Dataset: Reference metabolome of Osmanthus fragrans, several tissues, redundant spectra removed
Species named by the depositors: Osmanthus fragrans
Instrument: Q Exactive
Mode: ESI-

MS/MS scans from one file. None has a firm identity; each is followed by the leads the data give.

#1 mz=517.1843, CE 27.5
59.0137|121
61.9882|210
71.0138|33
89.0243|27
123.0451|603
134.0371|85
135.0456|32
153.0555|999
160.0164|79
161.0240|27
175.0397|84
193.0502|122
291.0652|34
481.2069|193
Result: Small ions: 123.0451 C7H7O2-, 59.0137 C2H3O2-.

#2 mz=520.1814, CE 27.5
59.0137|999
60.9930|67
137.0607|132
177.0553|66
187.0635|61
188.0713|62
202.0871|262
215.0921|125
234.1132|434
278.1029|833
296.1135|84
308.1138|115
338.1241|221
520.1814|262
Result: Small ions: 59.0137 C2H3O2-.

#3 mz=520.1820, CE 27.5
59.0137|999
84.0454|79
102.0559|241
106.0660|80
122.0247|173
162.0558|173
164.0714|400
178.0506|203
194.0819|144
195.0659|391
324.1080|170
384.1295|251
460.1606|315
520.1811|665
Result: Tentative composition C25H30NO11-. (p = 0.59).
Annotated peaks: 520.1811 C25H30NO11- (precursor); 195.0659 C10H11O4-; 194.0819 C10H12NO3-; 178.0506 C9H8NO3-; 164.0714 C9H10NO2-; 162.0558 C9H8NO2-; 122.0247 C6H4NO2-; 106.0660 C7H8N-; 102.0559 C4H8NO2-; 84.0454 C4H6NO-; 59.0137 C2H3O2-

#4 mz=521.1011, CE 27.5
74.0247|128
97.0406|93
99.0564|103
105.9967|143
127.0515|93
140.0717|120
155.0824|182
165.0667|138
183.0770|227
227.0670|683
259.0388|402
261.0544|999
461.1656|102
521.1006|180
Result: Ranked ion formulas (unconfirmed): C19H18FN8O7S- (96% of fragment height). Top candidate: [M-H]- of C19H19FN8O7S. If C19H18FN8O7S-: fragments: 155.0824 C7H11N2O2-, 140.0717 C7H10NO2-, 127.0515 C5H7N2O2-, 105.9967 C2H4NO2S-, 99.0564 C4H7N2O-, 97.0406 C4H5N2O-, 74.0247 C2H4NO2-.

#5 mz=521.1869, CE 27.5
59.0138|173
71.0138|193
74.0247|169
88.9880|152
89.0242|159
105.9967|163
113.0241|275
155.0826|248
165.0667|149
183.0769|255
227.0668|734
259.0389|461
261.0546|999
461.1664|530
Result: Losses from the precursor: C2H4O2 to 461.1664. Small ions: 155.0826 C7H11N2O2-, 89.0242 C3H5O3-, 74.0247 C2H4NO2-, 71.0138 C3H3O2-, 59.0138 C2H3O2-. Often a marker: 89.0242 (lactate), 74.0247 (glycinate); isomers are possible.

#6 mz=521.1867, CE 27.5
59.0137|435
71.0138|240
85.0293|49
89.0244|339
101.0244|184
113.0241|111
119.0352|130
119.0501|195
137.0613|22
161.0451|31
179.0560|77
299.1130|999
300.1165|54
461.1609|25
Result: C22H33O14-; most likely C20H30O12 as [M+CH3COO]-. No structure assigned. (p = 0.90).
Annotated peaks: 179.0560 C6H11O6-; 119.0501 C8H7O-; 119.0352 C4H7O4-; 113.0241 C5H5O3-; 101.0244 C4H5O3-; 89.0244 C3H5O3-; 85.0293 C4H5O2-; 71.0138 C3H3O2-; 59.0137 C2H3O2-

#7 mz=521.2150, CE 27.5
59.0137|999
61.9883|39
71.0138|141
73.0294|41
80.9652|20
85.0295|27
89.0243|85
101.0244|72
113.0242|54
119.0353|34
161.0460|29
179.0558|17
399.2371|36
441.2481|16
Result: Tentative composition C24H38ClO10-. (p = 0.57).
Annotated peaks: 113.0242 C5H5O3-; 101.0244 C4H5O3-; 89.0243 C3H5O3-; 73.0294 C3H5O2-; 71.0138 C3H3O2-; 59.0137 C2H3O2-

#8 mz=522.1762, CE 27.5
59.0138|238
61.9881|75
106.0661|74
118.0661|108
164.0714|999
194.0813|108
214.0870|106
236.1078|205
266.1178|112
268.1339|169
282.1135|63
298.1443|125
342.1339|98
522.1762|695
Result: Small ions: 118.0661 C8H8N-, 106.0661 C7H8N-, 59.0138 C2H3O2-.

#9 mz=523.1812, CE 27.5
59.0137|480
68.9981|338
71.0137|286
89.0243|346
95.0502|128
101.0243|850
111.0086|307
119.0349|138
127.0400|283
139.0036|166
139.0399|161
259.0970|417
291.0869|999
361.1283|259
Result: Tentative composition C25H31O12-. Likely class: Prenol lipids. (p = 0.89).
Annotated peaks: 139.0399 C7H7O3-; 127.0400 C6H7O3-; 119.0349 C4H7O4-; 111.0086 C5H3O3-; 101.0243 C4H5O3-; 95.0502 C6H7O-; 89.0243 C3H5O3-; 71.0137 C3H3O2-; 68.9981 C3HO2-; 59.0137 C2H3O2-

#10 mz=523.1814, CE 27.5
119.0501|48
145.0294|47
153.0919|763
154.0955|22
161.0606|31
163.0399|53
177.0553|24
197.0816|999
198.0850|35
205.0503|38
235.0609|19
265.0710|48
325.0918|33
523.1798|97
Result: Ranked ion formulas (unconfirmed): C19H32N4O11P- (93% of fragment height).

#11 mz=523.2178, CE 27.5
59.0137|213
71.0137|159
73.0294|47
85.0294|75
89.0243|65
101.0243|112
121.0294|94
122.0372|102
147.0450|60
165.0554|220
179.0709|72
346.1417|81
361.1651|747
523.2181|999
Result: Ion formula C26H35O11-; adduct and structure open. Likely class: Lignan glycosides. (p = 1.00).
Annotated peaks: 523.2181 C26H35O11- (precursor); 179.0709 C10H11O3-; 165.0554 C9H9O3-; 147.0450 C9H7O2-; 122.0372 C7H6O2-•; 121.0294 C7H5O2-; 101.0243 C4H5O3-; 89.0243 C3H5O3-; 85.0294 C4H5O2-; 73.0294 C3H5O2-; 71.0137 C3H3O2-; 59.0137 C2H3O2-

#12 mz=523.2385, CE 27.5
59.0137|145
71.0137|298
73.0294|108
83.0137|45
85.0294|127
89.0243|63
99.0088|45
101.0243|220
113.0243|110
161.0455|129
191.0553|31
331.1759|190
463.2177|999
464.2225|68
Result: C23H39O13-; most likely C21H36O11 as [M+CH3COO]-. No structure assigned. (p = 0.95).
Annotated peaks: 331.1759 C16H27O7- (loss of C7H12O6); 161.0455 C6H9O5-; 113.0243 C5H5O3-; 101.0243 C4H5O3-; 99.0088 C4H3O3-; 89.0243 C3H5O3-; 85.0294 C4H5O2-; 83.0137 C4H3O2-; 73.0294 C3H5O2-; 71.0137 C3H3O2-; 59.0137 C2H3O2-

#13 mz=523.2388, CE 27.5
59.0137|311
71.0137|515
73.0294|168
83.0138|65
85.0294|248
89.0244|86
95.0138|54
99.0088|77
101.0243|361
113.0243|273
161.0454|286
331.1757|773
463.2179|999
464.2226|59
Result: C23H39O13-; most likely C21H36O11 as [M+CH3COO]-. No structure assigned. (p = 0.95).
Annotated peaks: 161.0454 C6H9O5-; 113.0243 C5H5O3-; 101.0243 C4H5O3-; 99.0088 C4H3O3-; 95.0138 C5H3O2-; 89.0244 C3H5O3-; 85.0294 C4H5O2-; 83.0138 C4H3O2-; 73.0294 C3H5O2-; 71.0137 C3H3O2-; 59.0137 C2H3O2-

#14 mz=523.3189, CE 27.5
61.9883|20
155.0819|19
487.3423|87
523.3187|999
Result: Tentative composition C30H48ClO5-.

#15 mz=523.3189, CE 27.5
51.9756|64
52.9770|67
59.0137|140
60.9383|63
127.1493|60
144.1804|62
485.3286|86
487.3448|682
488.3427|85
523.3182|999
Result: Tentatively Asiatic Acid, CC1CCC2(C(=O)O)CCC3(C)C(=CCC4C5(C)CC(O)C(O)C(C)(CO)C5CCC43C)C2C1C or a related isomer (C30H48O5, [M+Cl]-). Likely class: Prenol lipids. (p = 0.64).
Ranked candidates for C30H48O5 [M+Cl]-: Asiatic Acid, CC1CCC2(C(=O)O)CCC3(C)C(=CCC4C5(C)CC(O)C(O)C(C)(CO)C5CCC43C)C2C1C: 50%; euscaphic acid, CC1CCC2(C(=O)O)CCC3(C)C(=CCC4C5(C)CC(O)C(O)C(C)(C)C5CCC43C)C2C1(C)O: 17%; uncaric acid, CC1CCC2(C(=O)O)CCC3(C)C(=CCC4C5(C)CCC(O)C(C)(C)C5C(O)CC43C)C2C1(C)O: 8%; bayogenin, CC1(C)CCC2(C(=O)O)CCC3(C)C(=CCC4C5(C)CC(O)C(O)C(C)(CO)C5CCC43C)C2C1: 4%; not listed: 21%
Annotated peaks: 523.3182 C30H48ClO5- (precursor); 487.3448 C30H47O5- (loss of HCl); 127.1493 C9H19-; 59.0137 C2H3O2-

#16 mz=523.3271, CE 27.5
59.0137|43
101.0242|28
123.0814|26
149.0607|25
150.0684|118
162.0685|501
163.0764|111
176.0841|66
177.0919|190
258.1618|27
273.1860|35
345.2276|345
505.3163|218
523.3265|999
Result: Tentative composition C29H47O8-. (p = 0.79).
Annotated peaks: 523.3265 C29H47O8- (precursor); 273.1860 C18H25O2-; 177.0919 C11H13O2-; 176.0841 C11H12O2-•; 163.0764 C10H11O2-; 162.0685 C10H10O2-•; 150.0684 C9H10O2-•; 149.0607 C9H9O2-; 123.0814 C8H11O-; 101.0242 C4H5O3-; 59.0137 C2H3O2-

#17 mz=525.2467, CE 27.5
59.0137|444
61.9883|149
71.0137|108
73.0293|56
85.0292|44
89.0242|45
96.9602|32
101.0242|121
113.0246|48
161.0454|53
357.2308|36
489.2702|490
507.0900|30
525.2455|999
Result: Losses from the precursor: HCl to 489.2702. Small ions: 113.0246 C5H5O3-, 101.0242 C4H5O3-, 89.0242 C3H5O3-, 85.0292 C4H5O2-, 73.0293 C3H5O2-, 71.0137 C3H3O2-, 59.0137 C2H3O2-.

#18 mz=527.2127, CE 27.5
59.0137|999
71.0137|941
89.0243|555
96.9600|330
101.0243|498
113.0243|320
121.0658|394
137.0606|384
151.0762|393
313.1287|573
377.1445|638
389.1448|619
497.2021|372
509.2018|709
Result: Tentative composition C25H35O12-. (p = 0.57).
Annotated peaks: 151.0762 C9H11O2-; 137.0606 C8H9O2-; 121.0658 C8H9O-; 113.0243 C5H5O3-; 101.0243 C4H5O3-; 89.0243 C3H5O3-; 71.0137 C3H3O2-; 59.0137 C2H3O2-

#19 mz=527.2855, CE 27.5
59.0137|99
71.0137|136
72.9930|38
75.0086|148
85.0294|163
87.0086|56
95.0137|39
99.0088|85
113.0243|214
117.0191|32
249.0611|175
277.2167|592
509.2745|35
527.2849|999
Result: Ion formula C27H43O10-; adduct and structure open. (p = 0.99).
Annotated peaks: 527.2849 C27H43O10- (precursor); 117.0191 C4H5O4-; 113.0243 C5H5O3-; 99.0088 C4H3O3-; 95.0137 C5H3O2-; 87.0086 C3H3O3-; 85.0294 C4H5O2-; 75.0086 C2H3O3-; 72.9930 C2HO3-; 71.0137 C3H3O2-; 59.0137 C2H3O2-

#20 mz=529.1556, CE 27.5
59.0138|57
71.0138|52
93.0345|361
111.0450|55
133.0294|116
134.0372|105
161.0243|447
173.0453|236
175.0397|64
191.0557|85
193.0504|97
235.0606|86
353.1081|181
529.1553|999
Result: Tentative composition C23H29O14-. (p = 0.64).
Annotated peaks: 529.1553 C23H29O14- (precursor); 193.0504 C10H9O4-; 191.0557 C7H11O6-; 175.0397 C10H7O3-; 173.0453 C7H9O5-; 161.0243 C9H5O3-; 134.0372 C8H6O2-•; 133.0294 C8H5O2-; 111.0450 C6H7O2-; 93.0345 C6H5O-; 71.0138 C3H3O2-; 59.0138 C2H3O2-

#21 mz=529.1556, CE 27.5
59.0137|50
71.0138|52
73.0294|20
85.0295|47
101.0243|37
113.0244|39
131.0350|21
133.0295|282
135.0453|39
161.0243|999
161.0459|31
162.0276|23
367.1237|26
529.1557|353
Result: Small ions: 71.0138 C3H3O2-. Ranked ion formulas (unconfirmed): C17H30N4O13P- (97% of fragment height).

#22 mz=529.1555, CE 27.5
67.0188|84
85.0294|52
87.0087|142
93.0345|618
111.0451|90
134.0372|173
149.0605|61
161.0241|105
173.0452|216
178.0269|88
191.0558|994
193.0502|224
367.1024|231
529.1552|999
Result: Tentatively COc1cc(C=CC(=O)OC2CC(O)(C(=O)O)CC(O)C2O)ccc1OC1OC(CO)C(O)C(O)C1O or a related isomer (C23H30O14, [M-H]-). (p = 0.53).
Ranked candidates for C23H30O14 [M-H]-: COc1cc(C=CC(=O)OC2CC(O)(C(=O)O)CC(O)C2O)ccc1OC1OC(CO)C(O)C(O)C1O: 19%; not listed: 81%
Annotated peaks: 529.1552 C23H29O14- (precursor); 193.0502 C10H9O4-; 191.0558 C7H11O6-; 173.0452 C7H9O5-; 161.0241 C9H5O3-; 149.0605 C9H9O2-; 134.0372 C8H6O2-•; 111.0451 C6H7O2-; 93.0345 C6H5O-; 87.0087 C3H3O3-; 85.0294 C4H5O2-; 67.0188 C4H3O-

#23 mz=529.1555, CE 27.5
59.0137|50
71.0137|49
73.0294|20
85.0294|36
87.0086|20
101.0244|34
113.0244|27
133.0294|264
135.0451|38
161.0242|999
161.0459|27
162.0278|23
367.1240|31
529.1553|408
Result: Ranked ion formulas (unconfirmed): C17H30N4O13P- (96% of fragment height).

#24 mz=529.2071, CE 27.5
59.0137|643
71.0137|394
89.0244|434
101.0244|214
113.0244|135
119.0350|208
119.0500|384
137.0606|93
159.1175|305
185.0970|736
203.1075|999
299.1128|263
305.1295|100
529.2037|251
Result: Small ions: 113.0244 C5H5O3-, 101.0244 C4H5O3-, 89.0244 C3H5O3-, 71.0137 C3H3O2-, 59.0137 C2H3O2-. Often a marker: 89.0244 (lactate); isomers are possible.

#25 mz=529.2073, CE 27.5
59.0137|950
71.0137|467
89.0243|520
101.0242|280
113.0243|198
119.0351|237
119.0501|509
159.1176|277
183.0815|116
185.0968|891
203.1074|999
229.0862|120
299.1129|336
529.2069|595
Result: Small ions: 119.0501 C8H7O-, 119.0351 C4H7O4-, 113.0243 C5H5O3-, 101.0242 C4H5O3-, 89.0243 C3H5O3-, 71.0137 C3H3O2-, 59.0137 C2H3O2-. Often a marker: 113.0243 (hexuronic acid or hexose fragment), 89.0243 (lactate); isomers are possible.

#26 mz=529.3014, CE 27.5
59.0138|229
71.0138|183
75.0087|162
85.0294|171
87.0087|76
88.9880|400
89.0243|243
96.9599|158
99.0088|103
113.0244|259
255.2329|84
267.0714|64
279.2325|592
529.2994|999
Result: Small ions: 113.0244 C5H5O3-, 99.0088 C4H3O3-, 89.0243 C3H5O3-, 87.0087 C3H3O3-, 85.0294 C4H5O2-, 75.0087 C2H3O3-, 71.0138 C3H3O2-, 59.0138 C2H3O2-. Often a marker: 113.0244 (hexuronic acid or hexose fragment), 89.0243 (lactate); isomers are possible.

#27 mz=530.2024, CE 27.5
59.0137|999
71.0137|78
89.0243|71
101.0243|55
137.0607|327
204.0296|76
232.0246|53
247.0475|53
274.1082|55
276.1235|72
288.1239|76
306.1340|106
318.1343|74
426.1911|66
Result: Small ions: 101.0243 C4H5O3-, 89.0243 C3H5O3-, 71.0137 C3H3O2-, 59.0137 C2H3O2-.

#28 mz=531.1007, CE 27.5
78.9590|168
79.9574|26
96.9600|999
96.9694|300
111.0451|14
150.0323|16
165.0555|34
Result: Reads as inorganic or metal-containing ion. (p = 0.80)

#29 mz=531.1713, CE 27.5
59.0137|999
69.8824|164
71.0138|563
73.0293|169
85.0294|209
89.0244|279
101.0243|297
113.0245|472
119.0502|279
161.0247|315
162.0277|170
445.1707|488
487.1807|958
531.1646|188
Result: Losses from the precursor: C3H2O3 to 445.1707. Small ions: 119.0502 C8H7O-, 113.0245 C5H5O3-, 101.0243 C4H5O3-, 89.0244 C3H5O3-, 85.0294 C4H5O2-, 73.0293 C3H5O2-, 71.0138 C3H3O2-, 59.0137 C2H3O2-. Often a marker: 113.0245 (hexuronic acid or hexose fragment), 89.0244 (lactate); isomers are possible. Ranked ion formulas (unconfirmed): C28H27N4O5S- (89% of fragment height).
